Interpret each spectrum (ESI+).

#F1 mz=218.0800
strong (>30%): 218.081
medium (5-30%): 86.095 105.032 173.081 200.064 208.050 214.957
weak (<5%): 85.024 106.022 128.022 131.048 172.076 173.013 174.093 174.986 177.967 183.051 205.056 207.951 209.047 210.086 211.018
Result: Composition C12H12NO3+; not identified further. A better scan would help confirm this. Eluted at 1.6 min.

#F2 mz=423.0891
strong (>30%): 247.041 423.089 [precursor]
medium (5-30%): 145.025 [C7H6NaO2+] 147.043 [C9H7O2+] 149.056 [C7H10NaO2+] 177.053 [C10H9O3+] 309.097 [C15H17O7+]
weak (<5%): 127.040 133.098 150.065 157.070 158.087 167.054 [C5H11O6+] 178.062 199.030 211.097 249.047 249.113 259.914 260.093 262.119 381.091
Result: Tentative composition C17H20NaO11+. Estimated probability 0.59. Eluted at 1.8 min.
Possible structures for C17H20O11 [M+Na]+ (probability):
  COc1cc(C=CC(=O)OC(C(=O)O)C(O)C(OC)C(O)C(=O)O)ccc1O 33%
  other 67%

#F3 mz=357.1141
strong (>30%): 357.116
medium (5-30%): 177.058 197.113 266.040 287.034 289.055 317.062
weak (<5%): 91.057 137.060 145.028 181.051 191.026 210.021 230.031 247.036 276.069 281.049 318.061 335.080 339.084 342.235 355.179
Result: Composition C14H22NaO9+; not identified further. A better scan would help confirm this. Eluted at 1.9 min.

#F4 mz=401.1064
strong (>30%): 177.053 [C10H9O3+] 401.106 [precursor]
medium (5-30%): 145.027 [C9H5O2+] 178.054 357.121
weak (<5%): 147.113 149.062 159.080 189.125 [C13H17O+] 207.136 225.071 271.043
Result: Tentative composition C17H21O11+. Another ion of the same compound would help confirm this. Estimated probability 0.64. Eluted at 1.9 min.

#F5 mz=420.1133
strong (>30%): 85.026 127.038 [C6H7O3+] 145.049 [C6H9O4+] 159.028 [C6H7O5+] 231.050 239.122 249.060 [C9H13O8+]
medium (5-30%): 87.002 97.025 128.040 135.111 165.862 171.069 173.092 177.056 195.050 [C6H11O7+] 233.058 256.910 257.040 [C14H9O5+] 337.026 403.082 [C16H19O12+ loss of NH3] 420.117
Result: Tentative composition C16H22NO12+. A better scan would help confirm this. Estimated probability 0.79. Eluted at 1.7 min.

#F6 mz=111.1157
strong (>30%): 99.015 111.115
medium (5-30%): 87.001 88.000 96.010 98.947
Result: Tentative composition C8H15+. A better scan would help confirm this. Some main peaks are unassigned, so the spectrum may be mixed. Eluted at 1.9 min.

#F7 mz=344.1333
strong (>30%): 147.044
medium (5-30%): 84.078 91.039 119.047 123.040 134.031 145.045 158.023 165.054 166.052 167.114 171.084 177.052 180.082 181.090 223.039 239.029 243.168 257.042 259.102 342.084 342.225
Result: Composition C15H22NO8+; not identified further. A better scan would help confirm this. Eluted at 1.7 min.

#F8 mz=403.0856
strong (>30%): 127.037 [C6H7O3+] 145.048 [C6H9O4+] 177.054 [C10H9O3+]
medium (5-30%): 85.028 [C4H5O2+] 87.006 [C3H3O3+] 97.028 [C5H5O2+] 99.042 105.017 [C3H5O4+] 109.027 [C6H5O2+] 117.034 [C8H5O+] 147.043 [C9H7O2+] 159.029 161.093 178.056 179.069 [C10H11O3+] 197.081 231.047 [C9H11O7+] 239.128 246.074 249.062 318.119 401.116
Result: Likely formula C16H18O12 ([M+H]+, ion C16H19O12+). Estimated probability 0.90. Eluted at 1.7 min.

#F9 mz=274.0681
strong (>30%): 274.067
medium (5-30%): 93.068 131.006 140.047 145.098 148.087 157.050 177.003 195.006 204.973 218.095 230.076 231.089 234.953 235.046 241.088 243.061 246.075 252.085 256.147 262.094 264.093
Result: Composition C12H13NNaO5+; not identified further. Another ion of the same compound would help confirm this. Eluted at 1.9 min.

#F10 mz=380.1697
strong (>30%): 218.115 [C13H16NO2+] 380.167 [precursor]
medium (5-30%): 105.034 [C7H5O+] 146.030 167.105 [C10H15O2+] 174.085 185.125 200.104 [C13H14NO+] 219.121 336.145 340.014
weak (<5%): 77.038 [C6H5+] 145.017 145.108 151.052 [C12H7+] 172.994 177.053 [C10H9O3+] 203.006 231.106 233.025 247.128 276.131
Result: Tentative composition C19H26NO7+. A better scan would help confirm this. Estimated probability 0.82. Eluted at 1.7 min.

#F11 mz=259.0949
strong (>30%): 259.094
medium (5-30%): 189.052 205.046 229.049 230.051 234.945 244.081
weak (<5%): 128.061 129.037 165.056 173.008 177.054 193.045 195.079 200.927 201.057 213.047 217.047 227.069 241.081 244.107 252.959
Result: Mass differences fit C3H6 to 217.047, CH2O2 + H2O to 195.079. Formula: undetermined. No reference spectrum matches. Eluted at 1.7 min.

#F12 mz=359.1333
strong (>30%): 197.080 [C10H13O4+]
medium (5-30%): 105.032 [C7H5O+] 147.040 151.037 [C8H7O3+] 177.058 179.069 [C10H11O3+] 181.048 [C9H9O4+]
weak (<5%): 121.063 124.990 139.029 151.072 159.049 172.055 178.057 180.066 183.031 201.041 213.061 234.978 267.037 295.038 357.057
Result: Likely formula C16H22O9 ([M+H]+, ion C16H23O9+). Estimated probability 0.90. Eluted at 1.7 min.
Possible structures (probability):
  sweroside, C=CC1C(OC2OC(CO)C(O)C(O)C2O)OC=C2C(=O)OCCC21 as [M+H]+ 9%
  loganic acid, CC1C(O)CC2C(C(=O)O)=COC(OC3OC(CO)C(O)C(O)C3O)C21 as [M+H-H2O]+ 4%
  other 87%

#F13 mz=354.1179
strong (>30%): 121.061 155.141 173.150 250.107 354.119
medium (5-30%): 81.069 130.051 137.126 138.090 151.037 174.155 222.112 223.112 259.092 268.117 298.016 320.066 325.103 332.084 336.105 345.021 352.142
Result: Mass differences fit H2O to 336.105, C3H2O3 to 268.117. Formula: undetermined. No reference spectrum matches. Eluted at 1.8 min.

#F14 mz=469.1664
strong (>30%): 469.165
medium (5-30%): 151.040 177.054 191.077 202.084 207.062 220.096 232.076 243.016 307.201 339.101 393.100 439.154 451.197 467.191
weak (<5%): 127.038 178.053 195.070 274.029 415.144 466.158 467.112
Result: Composition C20H30NaO11+; not identified further. Another ion of the same compound would help confirm this. Eluted at 1.9 min.

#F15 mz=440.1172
strong (>30%): 192.064 [C10H10NO3+]
medium (5-30%): 177.041 193.067
Result: Likely formula C19H21NO11 ([M+H]+, ion C19H22NO11+). Estimated probability 0.84. Eluted at 1.9 min.

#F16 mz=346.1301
strong (>30%): 181.085 [C10H13O3+] 195.100 [C11H15O3+] 225.111 [C12H17O4+]
medium (5-30%): 91.053 [C7H7+] 164.080 180.077 226.113 304.072 311.075
weak (<5%): 137.057 165.088 [C10H13O2+] 182.088 196.103
Result: Tentative composition C15H24NO6S+. Estimated probability 0.61. Eluted at 1.7 min.

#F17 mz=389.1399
strong (>30%): 177.054 [C10H9O3+] 303.103 389.140 [precursor]
medium (5-30%): 145.028 [C9H5O2+] 207.065 [C11H11O4+] 304.110 387.165
weak (<5%): 119.050 143.106 [C8H15O2+] 144.105 164.104 165.055 178.059 201.004 239.072 [C8H15O8+] 243.078 257.069 289.152 318.077 320.091 351.084 369.112
Result: Likely formula C15H26O10 ([M+Na]+, ion C15H26NaO10+). A better scan would help confirm this. Estimated probability 0.73. Eluted at 1.8 min.

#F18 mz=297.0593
strong (>30%): 105.032 [C7H5O+]
medium (5-30%): 106.036 123.041 207.066 297.058 [precursor]
weak (<5%): 176.946 235.097 278.111 279.053 295.165
Result: Tentative composition C13H13O8+. A better scan would help confirm this. Estimated probability 0.73. Eluted at 1.7 min.
Possible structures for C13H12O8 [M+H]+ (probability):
  2-(2-benzoyloxy-2-oxoethyl)-2-hydroxybutanedioic acid, O=C(O)CC(O)(CC(=O)OC(=O)c1ccccc1)C(=O)O 7%
  2-benzoyloxypropane-1,2,3-tricarboxylic acid, O=C(O)CC(CC(=O)O)(OC(=O)c1ccccc1)C(=O)O 5%
  other 88%

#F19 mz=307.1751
strong (>30%): 177.053 [C10H9O3+] 307.177 [precursor]
medium (5-30%): 114.099 131.128 [C5H15N4+] 145.028 [C9H5O2+] 149.053 178.057 285.012
weak (<5%): 117.034 [C8H5O+] 147.063 174.968 177.012 205.098 219.027 227.118 273.061 275.060 275.092 287.983 290.152
Result: [M+H]+ of C15H22N4O3; a weak lead is Feruloyl agmatine, COc1cc(C=CC(=O)NCCCCNC(=N)N)ccc1O or something close to it. Estimated probability 0.58. Eluted at 1.6 min.
Possible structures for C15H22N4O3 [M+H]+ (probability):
  Feruloyl agmatine, COc1cc(C=CC(=O)NCCCCNC(=N)N)ccc1O 43%
  other 57%

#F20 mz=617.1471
strong (>30%): 599.132 [C27H28NaO14+ loss of H2O] 617.146 [precursor]
medium (5-30%): 325.071 355.076 379.090 429.048 441.041 [C19H14NaO11+] 457.117 [C16H25O15+] 479.101 497.100 531.072 600.142 614.138 614.639 615.147
weak (<5%): 295.062 411.028 [C18H12NaO10+] 429.024 509.111 563.118 581.106 595.180
Result: Tentative composition C27H30NaO15+. Estimated probability 0.86. Eluted at 1.9 min.
Possible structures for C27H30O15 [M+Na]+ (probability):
  Vicenin 2, O=c1cc(-c2ccc(O)cc2)oc2c(C3OC(CO)C(O)C(O)C3O)c(O)c(C3OC(CO)C(O)C(O)C3O)c(O)c12 26%
  other 74%

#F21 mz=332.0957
strong (>30%): 105.031 [C7H5O+] 133.065 149.059 [C9H9O2+] 195.063 [C10H11O4+] 297.058 [C13H13O8+ loss of H2O + NH3]
medium (5-30%): 92.053 106.036 107.087 110.070 123.117 [C9H15+] 131.023 151.112 [C10H15O+] 153.052 [C8H9O3+] 160.989 171.136 208.017 219.020 229.079 245.116 255.078 272.040 [C10H10NO8+ loss of C3H8O] 307.995
Result: Likely formula C13H14O9 ([M+NH4]+, ion C13H18NO9+). A better scan would help confirm this. Estimated probability 0.93. Eluted at 1.7 min.
Possible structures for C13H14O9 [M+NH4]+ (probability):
  2-benzoyloxy-3,4,5-trihydroxyhexanedioic acid, O=C(OC(C(=O)O)C(O)C(O)C(O)C(=O)O)c1ccccc1 45%
  O=C(OC(C(O)C(=O)O)C(O)C(O)C(=O)O)c1ccccc1 (in silico) 4%
  other 51%

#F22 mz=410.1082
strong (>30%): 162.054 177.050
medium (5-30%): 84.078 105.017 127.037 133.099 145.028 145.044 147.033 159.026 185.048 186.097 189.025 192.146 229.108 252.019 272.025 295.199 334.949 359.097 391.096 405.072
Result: Tentative composition C18H20NO10+. A better scan would help confirm this. Eluted at 1.9 min.

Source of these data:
Organism or sample type: Citrus sinensis
Mass spectrometer: maXis 4G
Preparation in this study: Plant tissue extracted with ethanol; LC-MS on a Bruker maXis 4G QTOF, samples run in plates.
Hlb disease rating: 3
Genotype: rootstock: Cleopatra Mandarin
Material: Roots
Strain: Temple
Data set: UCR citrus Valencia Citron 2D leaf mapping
